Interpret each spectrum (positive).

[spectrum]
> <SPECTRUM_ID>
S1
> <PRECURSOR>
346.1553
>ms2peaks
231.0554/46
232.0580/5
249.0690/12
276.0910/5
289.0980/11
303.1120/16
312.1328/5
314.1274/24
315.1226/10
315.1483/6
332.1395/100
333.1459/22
[M+H]+ of C18H20FN3O3; best candidate, uncertain: COC(=O)c1cn(C2CC2)c2cc(N3CCNCC3)c(F)cc2c1=O. Class: Quinolines and derivatives. Observed at 2.7 min.
Candidates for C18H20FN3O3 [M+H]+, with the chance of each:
- 66% COC(=O)c1cn(C2CC2)c2cc(N3CCNCC3)c(F)cc2c1=O
- 4% CCn1cc(C(=O)OC)c(=O)c2cc(F)c(N3C=CNC(C)C3)cc21
- 30% none of these
Peaks:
- 231.0554 C12H8FN2O2+
- 249.0690 C17H10FO+ (loss of CH11N3O2)
- 276.0910 C17H11FN3+ (loss of CH10O3)
- 289.0980 C15H14FN2O3+ (loss of C3H7N)
- 303.1120 C16H16FN2O3+ (loss of C2H5N)
- 312.1328 C17H18N3O3+ (loss of CH3F)
- 314.1274 C17H17FN3O2+ (loss of CH4O)
- 332.1395 C17H19FN3O3+ (loss of CH2)
- 333.1459 C17H20FN3O3+•

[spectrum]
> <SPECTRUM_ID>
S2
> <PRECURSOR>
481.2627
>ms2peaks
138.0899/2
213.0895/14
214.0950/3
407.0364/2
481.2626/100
[M+Na]+ of C20H42O11; best candidate, uncertain: decaethylene glycol, OCCOCCOCCOCCOCCOCCOCCOCCOCCOCCO. Another ion of the same compound would help confirm this. Observed at 3.1 min.
Peaks:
- 213.0895 C14H13O2+
- 481.2626 C20H42NaO11+ (precursor)

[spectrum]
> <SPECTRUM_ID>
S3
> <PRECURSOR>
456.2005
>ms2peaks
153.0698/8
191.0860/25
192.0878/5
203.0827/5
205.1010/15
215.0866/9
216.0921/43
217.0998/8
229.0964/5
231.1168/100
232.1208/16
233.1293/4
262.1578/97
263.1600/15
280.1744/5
[M+H]+ of C25H29NO7; a weak lead is CNCCC=C1c2ccccc2CC(OC2OC(C(=O)O)C(O)C(O)C2O)c2ccccc21 or something close to it. Class: Organooxygen compounds. Observed at 3.3 min.
Candidates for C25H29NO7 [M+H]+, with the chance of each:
- 67% CNCCC=C1c2ccccc2CC(OC2OC(C(=O)O)C(O)C(O)C2O)c2ccccc21
- 14% CN(CCC=C1c2ccccc2CC(O)c2ccccc21)C1OC(C(=O)O)C(O)C(O)C1O
- 19% none of these
Peaks:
- 153.0698 C12H9+
- 191.0860 C15H11+
- 205.1010 C16H13+
- 216.0921 C17H12+•
- 217.0998 C17H13+
- 231.1168 C18H15+
- 262.1578 C19H20N+

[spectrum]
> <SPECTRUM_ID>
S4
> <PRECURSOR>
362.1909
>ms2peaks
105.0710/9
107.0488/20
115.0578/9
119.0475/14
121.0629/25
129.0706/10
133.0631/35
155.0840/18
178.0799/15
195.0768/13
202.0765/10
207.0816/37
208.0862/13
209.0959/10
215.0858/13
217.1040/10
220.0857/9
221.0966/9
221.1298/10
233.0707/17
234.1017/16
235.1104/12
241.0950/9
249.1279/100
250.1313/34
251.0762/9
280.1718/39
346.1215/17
Fragments with one fitting formula: 129.0706 C10H9+. Formula: undetermined. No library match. Observed at 3.5 min.

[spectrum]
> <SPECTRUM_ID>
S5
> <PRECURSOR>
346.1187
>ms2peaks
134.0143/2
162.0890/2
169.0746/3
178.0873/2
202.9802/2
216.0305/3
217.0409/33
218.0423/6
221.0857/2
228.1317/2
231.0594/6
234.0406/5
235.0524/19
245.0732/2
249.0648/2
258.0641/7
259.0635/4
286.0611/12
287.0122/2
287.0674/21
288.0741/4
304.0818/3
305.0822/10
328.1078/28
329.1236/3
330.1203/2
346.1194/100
[M+H]+ of C17H16FN3O4; best candidate, uncertain: 3-oxociprofloxacin, O=C1CN(c2cc3c(cc2F)c(=O)c(C(=O)O)cn3C2CC2)CCN1. Class: Quinolines and derivatives. Observed at 3.7 min.
Candidates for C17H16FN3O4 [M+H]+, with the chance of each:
- 69% 3-oxociprofloxacin, O=C1CN(c2cc3c(cc2F)c(=O)c(C(=O)O)cn3C2CC2)CCN1
- 31% none of these
Peaks:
- 169.0746 C11H9N2+
- 217.0409 C11H6FN2O2+
- 286.0611 C14H9FN3O3+ (loss of C3H8O)
- 287.0674 C14H10FN3O3+•
- 328.1078 C17H15FN3O3+ (loss of H2O)
- 346.1194 C17H17FN3O4+ (precursor)

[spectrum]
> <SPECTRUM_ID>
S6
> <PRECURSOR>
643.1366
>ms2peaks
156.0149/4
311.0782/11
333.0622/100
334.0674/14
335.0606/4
Ion formula probably C24H28N8NaO8S2+. Observed at 3.8 min.

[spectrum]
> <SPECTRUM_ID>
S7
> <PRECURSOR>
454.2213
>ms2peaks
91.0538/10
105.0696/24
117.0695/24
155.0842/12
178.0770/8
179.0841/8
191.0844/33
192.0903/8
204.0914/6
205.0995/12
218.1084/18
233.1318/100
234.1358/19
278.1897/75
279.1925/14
Likely C[N+](C)(CCC=C1c2ccccc2CCc2ccccc21)C1OC(C(=O)[O-])C(O)C(O)C1O (C26H31NO6, [M+H]+). Observed at 4.2 min.
Candidates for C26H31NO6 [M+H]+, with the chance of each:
- 76% C[N+](C)(CCC=C1c2ccccc2CCc2ccccc21)C1OC(C(=O)[O-])C(O)C(O)C1O
- 24% none of these
Peaks:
- 91.0538 C7H7+ benzyl/tropylium
- 105.0696 C8H9+
- 117.0695 C9H9+
- 155.0842 C12H11+
- 179.0841 C14H11+
- 191.0844 C15H11+
- 205.0995 C16H13+ (*C=C1c2ccccc2CCc2ccccc21)
- 218.1084 C17H14+•
- 233.1318 C18H17+ (*CCC=C1c2ccccc2CCc2ccccc21)
- 278.1897 C20H24N+

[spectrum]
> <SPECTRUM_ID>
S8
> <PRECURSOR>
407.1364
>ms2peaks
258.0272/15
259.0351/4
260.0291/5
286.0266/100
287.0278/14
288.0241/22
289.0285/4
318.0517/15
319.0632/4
[M+H]+ of C20H23ClN2O5: Amlodipine metabolite M9, CCOC(=O)c1c(COCCN)nc(C)c(C(=O)OC)c1-c1ccccc1Cl. Much of the strong signal is not assigned to this ion. Observed at 4.2 min.

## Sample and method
Species: Homo sapiens
Instrument: maXis
Material: plasma
Title: S aureus infection biomarkers
